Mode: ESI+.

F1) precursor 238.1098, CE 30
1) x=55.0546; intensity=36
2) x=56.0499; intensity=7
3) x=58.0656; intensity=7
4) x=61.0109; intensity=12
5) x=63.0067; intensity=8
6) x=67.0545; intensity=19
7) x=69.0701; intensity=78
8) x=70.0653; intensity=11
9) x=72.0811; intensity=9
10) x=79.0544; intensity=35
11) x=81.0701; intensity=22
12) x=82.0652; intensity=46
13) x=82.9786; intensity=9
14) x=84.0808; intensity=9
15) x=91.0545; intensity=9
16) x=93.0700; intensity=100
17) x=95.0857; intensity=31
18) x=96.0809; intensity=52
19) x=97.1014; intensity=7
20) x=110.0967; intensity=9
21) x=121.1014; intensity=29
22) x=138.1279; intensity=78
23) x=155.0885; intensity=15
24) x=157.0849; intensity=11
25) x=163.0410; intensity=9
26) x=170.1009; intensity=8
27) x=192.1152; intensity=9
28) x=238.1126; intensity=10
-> Ion formula probably C9H18NO6+. What was isolated is the M+2 isotope of that ion. Confidence 0.66. It comes off at 275 s.

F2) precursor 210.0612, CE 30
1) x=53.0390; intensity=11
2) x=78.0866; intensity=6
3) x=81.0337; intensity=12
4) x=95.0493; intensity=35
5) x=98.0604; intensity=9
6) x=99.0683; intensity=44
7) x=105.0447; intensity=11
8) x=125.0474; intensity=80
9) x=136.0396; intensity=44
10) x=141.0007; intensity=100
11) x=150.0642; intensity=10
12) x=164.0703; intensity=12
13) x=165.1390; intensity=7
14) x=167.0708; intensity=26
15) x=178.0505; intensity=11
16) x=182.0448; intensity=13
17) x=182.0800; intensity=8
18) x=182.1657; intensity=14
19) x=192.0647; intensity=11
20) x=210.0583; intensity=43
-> Not annotated. It comes off at 277 s.

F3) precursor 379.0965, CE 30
1) x=217.0433; intensity=100; assignment=C11H9N2OS+
2) x=379.0962; intensity=46; assignment=C17H19N2O6S+ (precursor)
-> Ion formula probably C17H19N2O6S+. Confidence 0.67. It comes off at 278 s.
Structure candidates for C17H18N2O6S [M+H]+, most likely first: Hydroxycamalexin-O-hexoside, OCC1OC(Oc2ccc3[nH]cc(-c4nccs4)c3c2)C(O)C(O)C1O: 0.20; Cc1cc(-c2ccco2)c(C#N)c(=S)n1C1OC(CO)C(O)C(O)C1O: 0.05; not listed: 0.75

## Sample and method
Organism or sample type: Arabidopsis thaliana
Acquired on: Thermo Q Exactive HF hybrid Orbitrap
Material: plant tissue
Method: HILIC amide, positive mode
Study: Arabidopsis Nit1 knockout metabolomics
